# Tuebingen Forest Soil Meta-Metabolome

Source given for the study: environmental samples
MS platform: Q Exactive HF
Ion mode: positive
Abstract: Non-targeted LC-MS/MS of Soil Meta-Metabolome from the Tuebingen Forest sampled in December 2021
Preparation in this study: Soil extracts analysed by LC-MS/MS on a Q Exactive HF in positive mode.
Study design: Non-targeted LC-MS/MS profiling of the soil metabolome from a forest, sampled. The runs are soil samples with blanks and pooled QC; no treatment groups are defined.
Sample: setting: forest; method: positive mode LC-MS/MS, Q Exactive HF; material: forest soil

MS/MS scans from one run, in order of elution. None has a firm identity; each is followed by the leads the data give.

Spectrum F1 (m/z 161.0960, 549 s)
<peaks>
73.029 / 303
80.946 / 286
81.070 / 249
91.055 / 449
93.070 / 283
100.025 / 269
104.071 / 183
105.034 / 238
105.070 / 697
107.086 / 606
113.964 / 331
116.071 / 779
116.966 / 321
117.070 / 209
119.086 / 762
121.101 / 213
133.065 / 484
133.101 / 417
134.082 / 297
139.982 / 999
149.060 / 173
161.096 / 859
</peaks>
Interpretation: Precursor loses C2H4 to 133.065, C2H2O to 119.086, C4H8 to 105.034. By mass alone: 133.065 C9H9O+, 119.086 C9H11+, 117.070 C9H9+, 107.086 C8H11+, 105.070 C8H9+, 93.070 C7H9+, 91.055 C7H7+, 81.070 C6H9+.

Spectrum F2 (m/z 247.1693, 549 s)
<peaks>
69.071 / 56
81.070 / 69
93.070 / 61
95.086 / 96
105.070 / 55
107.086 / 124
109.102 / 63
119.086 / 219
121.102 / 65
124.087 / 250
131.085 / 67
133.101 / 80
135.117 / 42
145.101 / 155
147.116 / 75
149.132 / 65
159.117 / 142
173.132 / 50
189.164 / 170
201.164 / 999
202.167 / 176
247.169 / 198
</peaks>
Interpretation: C16H23O2+; most likely C16H22O2 as [M+H]+. No structure assigned. Confidence 0.83.
Fragment ions: m/z 69.071 C5H9+ loss of C11H14O2 | m/z 81.070 C6H9+ loss of C10H14O2 | m/z 93.070 C7H9+ loss of C9H14O2 | m/z 95.086 C7H11+ loss of C9H12O2 | m/z 105.070 C8H9+ loss of C8H14O2 | m/z 107.086 C8H11+ loss of C8H12O2 | m/z 109.102 C8H13+ loss of C8H10O2 | m/z 119.086 C9H11+ loss of C7H12O2 | m/z 131.085 C10H11+ loss of C6H12O2 | m/z 145.101 C11H13+ loss of C5H10O2 | m/z 147.116 C11H15+ loss of C5H8O2 | m/z 149.132 C11H17+ loss of C5H6O2 | m/z 159.117 C12H15+ loss of C4H8O2 | m/z 173.132 C13H17+ loss of C3H6O2 | m/z 189.164 C14H21+ loss of C2H2O2 | m/z 201.164 C15H21+ loss of CH2O2 | m/z 247.169 precursor

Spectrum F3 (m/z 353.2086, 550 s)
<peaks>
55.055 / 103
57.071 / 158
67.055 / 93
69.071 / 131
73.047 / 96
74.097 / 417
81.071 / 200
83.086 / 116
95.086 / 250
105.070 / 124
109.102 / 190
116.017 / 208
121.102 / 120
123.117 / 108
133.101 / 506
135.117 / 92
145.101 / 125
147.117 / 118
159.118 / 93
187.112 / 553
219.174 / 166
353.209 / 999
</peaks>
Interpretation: C21H30NaO3+; most likely C21H30O3 as [M+Na]+. No structure assigned. This ion alone may not settle the call. Confidence 0.89.
Fragment ions: m/z 55.055 C4H7+ | m/z 57.071 C4H9+ | m/z 67.055 C5H7+ | m/z 69.071 C5H9+ | m/z 81.071 C6H9+ | m/z 83.086 C6H11+ | m/z 95.086 C7H11+ | m/z 105.070 C8H9+ | m/z 109.102 C8H13+ | m/z 123.117 C9H15+ | m/z 145.101 C11H13+ | m/z 147.117 C11H15+ | m/z 159.118 C12H15+ loss of C9H15NaO3 | m/z 187.112 C13H15O+ loss of C8H15NaO2 | m/z 219.174 C15H23O+ loss of C6H7NaO2 | m/z 353.209 precursor

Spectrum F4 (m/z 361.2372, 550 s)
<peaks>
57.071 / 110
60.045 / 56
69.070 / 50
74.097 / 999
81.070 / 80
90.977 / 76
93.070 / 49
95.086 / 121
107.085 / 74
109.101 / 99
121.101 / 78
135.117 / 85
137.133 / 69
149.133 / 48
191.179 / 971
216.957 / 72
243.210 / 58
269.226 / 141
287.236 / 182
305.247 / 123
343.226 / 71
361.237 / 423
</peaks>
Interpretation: C22H33O4+; most likely C22H32O4 as [M+H]+. No structure assigned. Confidence 0.91.
Fragment ions: m/z 57.071 C4H9+ | m/z 69.070 C5H9+ | m/z 81.070 C6H9+ | m/z 93.070 C7H9+ | m/z 95.086 C7H11+ | m/z 107.085 C8H11+ | m/z 109.101 C8H13+ | m/z 137.133 C10H17+ | m/z 149.133 C11H17+ | m/z 191.179 C14H23+ loss of C8H10O4 | m/z 269.226 C20H29+ loss of C2H4O4 | m/z 287.236 C20H31O+ loss of C2H2O3 | m/z 361.237 precursor

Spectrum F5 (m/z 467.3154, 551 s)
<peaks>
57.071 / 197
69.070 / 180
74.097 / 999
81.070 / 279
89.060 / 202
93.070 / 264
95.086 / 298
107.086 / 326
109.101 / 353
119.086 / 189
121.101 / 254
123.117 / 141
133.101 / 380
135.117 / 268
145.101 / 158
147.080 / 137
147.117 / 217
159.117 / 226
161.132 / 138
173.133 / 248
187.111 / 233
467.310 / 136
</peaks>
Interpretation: Best ion formula, uncertain: C30H43O4+. This scan alone may not settle the call. Confidence 0.77.
Fragment ions: m/z 57.071 C4H9+ | m/z 69.070 C5H9+ | m/z 81.070 C6H9+ | m/z 93.070 C7H9+ | m/z 95.086 C7H11+ | m/z 107.086 C8H11+ | m/z 109.101 C8H13+ | m/z 119.086 C9H11+ | m/z 123.117 C9H15+ | m/z 145.101 C11H13+ | m/z 147.080 C10H11O+ | m/z 147.117 C11H15+ | m/z 159.117 C12H15+ | m/z 161.132 C12H17+ | m/z 173.133 C13H17+ | m/z 187.111 C13H15O+

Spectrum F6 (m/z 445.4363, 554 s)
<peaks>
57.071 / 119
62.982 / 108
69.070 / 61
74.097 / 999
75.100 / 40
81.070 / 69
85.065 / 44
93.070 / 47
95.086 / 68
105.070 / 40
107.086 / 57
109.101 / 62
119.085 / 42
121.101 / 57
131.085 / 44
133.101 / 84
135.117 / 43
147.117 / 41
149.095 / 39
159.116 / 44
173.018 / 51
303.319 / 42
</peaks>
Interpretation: By mass alone: 109.101 C8H13+, 107.086 C8H11+, 81.070 C6H9+, 69.070 C5H9+.

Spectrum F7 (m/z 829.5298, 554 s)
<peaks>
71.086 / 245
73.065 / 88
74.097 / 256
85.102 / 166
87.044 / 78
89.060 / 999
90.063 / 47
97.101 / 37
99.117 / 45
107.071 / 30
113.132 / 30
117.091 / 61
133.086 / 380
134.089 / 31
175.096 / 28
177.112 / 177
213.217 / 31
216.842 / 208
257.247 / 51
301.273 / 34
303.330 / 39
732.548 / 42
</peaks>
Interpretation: By mass alone: 117.091 C6H13O2+, 89.060 C4H9O2+, 87.044 C4H7O2+, 73.065 C4H9O+.

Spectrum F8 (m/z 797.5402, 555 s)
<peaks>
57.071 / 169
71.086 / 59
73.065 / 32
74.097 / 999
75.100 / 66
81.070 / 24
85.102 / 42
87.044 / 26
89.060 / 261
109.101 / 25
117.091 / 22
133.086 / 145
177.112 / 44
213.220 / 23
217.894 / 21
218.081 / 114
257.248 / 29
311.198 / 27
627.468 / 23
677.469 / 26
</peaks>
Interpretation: By mass alone: 89.060 C4H9O2+, 74.097 C4H12N+, 71.086 C5H11+.

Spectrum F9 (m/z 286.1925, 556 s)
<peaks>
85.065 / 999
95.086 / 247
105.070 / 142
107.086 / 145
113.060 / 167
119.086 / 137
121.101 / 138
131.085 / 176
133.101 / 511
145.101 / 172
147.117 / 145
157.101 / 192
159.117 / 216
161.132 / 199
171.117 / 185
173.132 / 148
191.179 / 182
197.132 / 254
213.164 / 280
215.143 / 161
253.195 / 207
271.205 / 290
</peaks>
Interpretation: By mass alone: 173.132 C13H17+, 171.117 C13H15+, 161.132 C12H17+, 159.117 C12H15+, 157.101 C12H13+, 147.117 C11H15+, 145.101 C11H13+, 131.085 C10H11+, 119.086 C9H11+, 107.086 C8H11+, 105.070 C8H9+, 95.086 C7H11+, 85.065 C5H9O+. Ranked ion formulas (unconfirmed): C15H29NO2P+ 0.24.

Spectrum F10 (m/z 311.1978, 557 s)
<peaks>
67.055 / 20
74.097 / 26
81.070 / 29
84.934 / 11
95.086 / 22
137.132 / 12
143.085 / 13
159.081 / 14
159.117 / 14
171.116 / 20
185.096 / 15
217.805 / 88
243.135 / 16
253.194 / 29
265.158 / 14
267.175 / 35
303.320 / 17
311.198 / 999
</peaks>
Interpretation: Composition C19H28NaO2+; not identified further. This ion alone may not settle the call.

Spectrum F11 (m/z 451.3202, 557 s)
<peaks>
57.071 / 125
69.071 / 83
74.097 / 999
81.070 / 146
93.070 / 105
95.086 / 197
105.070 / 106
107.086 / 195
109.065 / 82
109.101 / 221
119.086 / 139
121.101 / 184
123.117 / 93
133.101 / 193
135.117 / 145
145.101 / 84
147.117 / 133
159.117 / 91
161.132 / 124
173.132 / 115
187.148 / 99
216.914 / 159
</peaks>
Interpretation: Composition C30H43O3+; not identified further. Confidence 0.99.
Fragment ions: m/z 57.071 C4H9+ | m/z 69.071 C5H9+ | m/z 81.070 C6H9+ | m/z 93.070 C7H9+ | m/z 95.086 C7H11+ | m/z 105.070 C8H9+ | m/z 107.086 C8H11+ | m/z 109.065 C7H9O+ | m/z 109.101 C8H13+ | m/z 119.086 C9H11+ | m/z 123.117 C9H15+ | m/z 145.101 C11H13+ | m/z 147.117 C11H15+ | m/z 159.117 C12H15+ | m/z 161.132 C12H17+ | m/z 173.132 C13H17+ | m/z 187.148 C14H19+

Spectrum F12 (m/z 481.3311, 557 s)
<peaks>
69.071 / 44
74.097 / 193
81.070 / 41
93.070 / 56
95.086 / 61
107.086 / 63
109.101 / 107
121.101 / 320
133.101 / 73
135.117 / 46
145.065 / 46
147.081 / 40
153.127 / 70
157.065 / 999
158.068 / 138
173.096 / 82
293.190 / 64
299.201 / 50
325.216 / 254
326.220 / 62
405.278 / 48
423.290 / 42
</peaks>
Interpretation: Best ion formula, uncertain: C31H45O4+. This scan alone may not settle the call. Confidence 0.71.
Fragment ions: m/z 69.071 C5H9+ | m/z 81.070 C6H9+ | m/z 93.070 C7H9+ | m/z 95.086 C7H11+ | m/z 107.086 C8H11+ | m/z 109.101 C8H13+ | m/z 145.065 C10H9O+ | m/z 153.127 C10H17O+ | m/z 157.065 C11H9O+ | m/z 173.096 C12H13O+ | m/z 293.190 C21H25O+ loss of C10H20O3 | m/z 299.201 C20H27O2+ loss of C11H18O2 | m/z 325.216 C22H29O2+ loss of C9H16O2 | m/z 423.290 C28H39O3+ loss of C3H6O

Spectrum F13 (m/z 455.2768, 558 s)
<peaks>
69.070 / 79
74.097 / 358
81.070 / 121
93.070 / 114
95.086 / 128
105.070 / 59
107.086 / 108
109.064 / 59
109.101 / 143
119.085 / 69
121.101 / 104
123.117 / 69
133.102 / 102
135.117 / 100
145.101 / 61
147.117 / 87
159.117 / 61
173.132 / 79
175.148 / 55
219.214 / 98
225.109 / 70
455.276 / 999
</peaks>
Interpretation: Best ion formula, uncertain: C21H44O8P+. The call may need more than this one scan. Confidence 0.52.
Fragment ions: m/z 69.070 C5H9+ | m/z 81.070 C6H9+ | m/z 93.070 C7H9+ | m/z 95.086 C7H11+ | m/z 105.070 C8H9+ | m/z 107.086 C8H11+ | m/z 109.064 C7H9O+ | m/z 109.101 C8H13+ | m/z 119.085 C9H11+ | m/z 123.117 C9H15+ | m/z 145.101 C11H13+ | m/z 147.117 C11H15+ | m/z 159.117 C12H15+ | m/z 173.132 C13H17+ | m/z 175.148 C13H19+ | m/z 455.276 precursor

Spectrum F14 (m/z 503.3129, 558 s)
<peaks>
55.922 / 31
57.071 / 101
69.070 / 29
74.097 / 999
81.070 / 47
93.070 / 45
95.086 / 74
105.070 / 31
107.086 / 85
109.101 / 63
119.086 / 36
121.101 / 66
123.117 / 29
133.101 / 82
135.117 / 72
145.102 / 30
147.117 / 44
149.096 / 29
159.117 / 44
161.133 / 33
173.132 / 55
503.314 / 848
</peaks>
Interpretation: By mass alone: 173.132 C13H17+, 109.101 C8H13+, 107.086 C8H11+, 95.086 C7H11+.

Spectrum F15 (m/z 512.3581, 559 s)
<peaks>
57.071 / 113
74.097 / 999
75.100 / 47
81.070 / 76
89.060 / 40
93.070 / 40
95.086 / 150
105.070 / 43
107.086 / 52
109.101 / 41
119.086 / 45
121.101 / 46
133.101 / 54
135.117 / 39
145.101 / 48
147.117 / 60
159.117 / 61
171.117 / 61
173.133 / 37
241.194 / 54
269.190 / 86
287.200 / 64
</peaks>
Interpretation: Best ion formula, uncertain: C28H50NO7+. This ion alone may not settle the call. Confidence 0.76.
Fragment ions: m/z 57.071 C4H9+ | m/z 74.097 C4H12N+ | m/z 81.070 C6H9+ | m/z 95.086 C7H11+ | m/z 105.070 C8H9+ | m/z 107.086 C8H11+ | m/z 109.101 C8H13+ | m/z 119.086 C9H11+ | m/z 145.101 C11H13+ | m/z 147.117 C11H15+ | m/z 159.117 C12H15+ | m/z 171.117 C13H15+ | m/z 241.194 C18H25+ | m/z 269.190 C19H25O+

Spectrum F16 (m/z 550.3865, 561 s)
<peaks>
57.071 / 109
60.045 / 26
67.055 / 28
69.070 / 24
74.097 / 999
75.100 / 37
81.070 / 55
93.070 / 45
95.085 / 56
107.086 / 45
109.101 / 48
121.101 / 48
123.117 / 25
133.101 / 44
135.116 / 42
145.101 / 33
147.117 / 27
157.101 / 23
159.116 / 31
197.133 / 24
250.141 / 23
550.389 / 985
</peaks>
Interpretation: Best ion formula, uncertain: C33H53NNaO4+. This ion alone may not settle the call. Confidence 0.75.
Fragment ions: m/z 57.071 C4H9+ | m/z 74.097 C4H12N+ | m/z 81.070 C6H9+ | m/z 93.070 C7H9+ | m/z 95.085 C7H11+ | m/z 107.086 C8H11+ | m/z 109.101 C8H13+ | m/z 550.389 precursor

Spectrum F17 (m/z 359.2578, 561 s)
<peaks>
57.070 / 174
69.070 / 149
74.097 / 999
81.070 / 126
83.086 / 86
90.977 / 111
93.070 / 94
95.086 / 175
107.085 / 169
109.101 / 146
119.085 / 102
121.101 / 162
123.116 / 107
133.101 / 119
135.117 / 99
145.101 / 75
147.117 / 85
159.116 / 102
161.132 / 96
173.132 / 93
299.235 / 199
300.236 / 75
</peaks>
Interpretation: Best ion formula, uncertain: C23H35O3+. Confidence 0.88.
Fragment ions: m/z 57.070 C4H9+ | m/z 69.070 C5H9+ | m/z 81.070 C6H9+ | m/z 83.086 C6H11+ | m/z 93.070 C7H9+ | m/z 95.086 C7H11+ | m/z 107.085 C8H11+ | m/z 109.101 C8H13+ | m/z 119.085 C9H11+ | m/z 123.116 C9H15+ | m/z 145.101 C11H13+ | m/z 147.117 C11H15+ | m/z 159.116 C12H15+ | m/z 161.132 C12H17+ loss of C11H18O3 | m/z 173.132 C13H17+ loss of C10H18O3

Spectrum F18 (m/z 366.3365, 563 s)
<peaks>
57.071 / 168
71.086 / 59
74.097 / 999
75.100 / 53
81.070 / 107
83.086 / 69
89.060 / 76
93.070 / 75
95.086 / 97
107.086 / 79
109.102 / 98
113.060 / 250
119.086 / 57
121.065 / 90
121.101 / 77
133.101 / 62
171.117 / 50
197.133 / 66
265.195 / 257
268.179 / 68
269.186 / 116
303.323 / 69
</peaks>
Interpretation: Best ion formula, uncertain: C23H44NO2+. Confidence 0.59.
Fragment ions: m/z 57.071 C4H9+ | m/z 71.086 C5H11+ | m/z 74.097 C4H12N+ | m/z 81.070 C6H9+ | m/z 83.086 C6H11+ | m/z 93.070 C7H9+ | m/z 95.086 C7H11+ | m/z 107.086 C8H11+ | m/z 109.102 C8H13+ | m/z 113.060 C6H9O2+ | m/z 119.086 C9H11+ | m/z 121.065 C8H9O+ | m/z 171.117 C13H15+ loss of C10H29NO2

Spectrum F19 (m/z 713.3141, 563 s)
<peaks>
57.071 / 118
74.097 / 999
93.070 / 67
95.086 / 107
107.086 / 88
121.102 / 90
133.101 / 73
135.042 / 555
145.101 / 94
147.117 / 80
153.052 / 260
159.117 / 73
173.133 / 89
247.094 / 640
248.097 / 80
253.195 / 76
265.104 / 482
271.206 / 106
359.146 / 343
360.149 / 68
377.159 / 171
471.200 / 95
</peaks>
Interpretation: By mass alone: 173.133 C13H17+, 147.117 C11H15+, 145.101 C11H13+, 107.086 C8H11+, 95.086 C7H11+, 93.070 C7H9+.

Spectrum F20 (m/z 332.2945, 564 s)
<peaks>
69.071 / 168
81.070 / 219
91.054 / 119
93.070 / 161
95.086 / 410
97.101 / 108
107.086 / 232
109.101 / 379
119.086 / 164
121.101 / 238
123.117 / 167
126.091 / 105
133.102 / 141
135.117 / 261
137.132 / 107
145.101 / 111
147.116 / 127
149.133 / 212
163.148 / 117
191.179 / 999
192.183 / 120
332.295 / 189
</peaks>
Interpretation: C22H38NO+; most likely C22H37NO as [M+H]+. No structure assigned. This scan alone may not settle the call. Confidence 0.72.
Fragment ions: m/z 69.071 C5H9+ | m/z 81.070 C6H9+ | m/z 91.054 C7H7+ | m/z 93.070 C7H9+ | m/z 95.086 C7H11+ | m/z 97.101 C7H13+ | m/z 107.086 C8H11+ | m/z 109.101 C8H13+ | m/z 119.086 C9H11+ | m/z 123.117 C9H15+ | m/z 126.091 C7H12NO+ | m/z 137.132 C10H17+ loss of C12H21NO | m/z 145.101 C11H13+ loss of C11H25NO | m/z 147.116 C11H15+ loss of C11H23NO | m/z 149.133 C11H17+ loss of C11H21NO | m/z 163.148 C12H19+ loss of C10H19NO | m/z 191.179 C14H23+ loss of C8H15NO | m/z 332.295 precursor

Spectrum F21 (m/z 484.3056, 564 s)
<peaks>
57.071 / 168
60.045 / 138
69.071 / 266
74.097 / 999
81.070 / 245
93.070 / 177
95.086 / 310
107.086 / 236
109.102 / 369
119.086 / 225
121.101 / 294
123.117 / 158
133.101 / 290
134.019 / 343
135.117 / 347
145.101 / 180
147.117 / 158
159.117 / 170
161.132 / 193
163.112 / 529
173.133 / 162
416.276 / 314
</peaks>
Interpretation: Best ion formula, uncertain: C29H42NO5+. Confidence 0.57.
Fragment ions: m/z 57.071 C4H9+ | m/z 60.045 C2H6NO+ | m/z 69.071 C5H9+ | m/z 74.097 C4H12N+ | m/z 81.070 C6H9+ | m/z 93.070 C7H9+ | m/z 95.086 C7H11+ | m/z 107.086 C8H11+ | m/z 109.102 C8H13+ | m/z 119.086 C9H11+ | m/z 123.117 C9H15+ | m/z 145.101 C11H13+ | m/z 147.117 C11H15+ | m/z 159.117 C12H15+ | m/z 161.132 C12H17+ | m/z 163.112 C11H15O+ | m/z 173.133 C13H17+

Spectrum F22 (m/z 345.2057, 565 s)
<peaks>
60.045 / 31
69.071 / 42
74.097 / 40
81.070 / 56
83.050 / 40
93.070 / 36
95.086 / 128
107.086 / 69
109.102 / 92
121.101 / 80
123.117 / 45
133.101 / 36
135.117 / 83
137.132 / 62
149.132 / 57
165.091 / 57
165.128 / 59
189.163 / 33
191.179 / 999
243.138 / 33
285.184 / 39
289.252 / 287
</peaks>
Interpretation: Best ion formula, uncertain: C21H29O4+. Confidence 0.60.
Fragment ions: m/z 69.071 C5H9+ | m/z 81.070 C6H9+ | m/z 83.050 C5H7O+ | m/z 95.086 C7H11+ | m/z 107.086 C8H11+ | m/z 109.102 C8H13+ | m/z 123.117 C9H15+ | m/z 137.132 C10H17+ | m/z 149.132 C11H17+ loss of C10H12O4 | m/z 165.091 C10H13O2+ loss of C11H16O2 | m/z 165.128 C11H17O+ loss of C10H12O3 | m/z 191.179 C14H23+ loss of C7H6O4
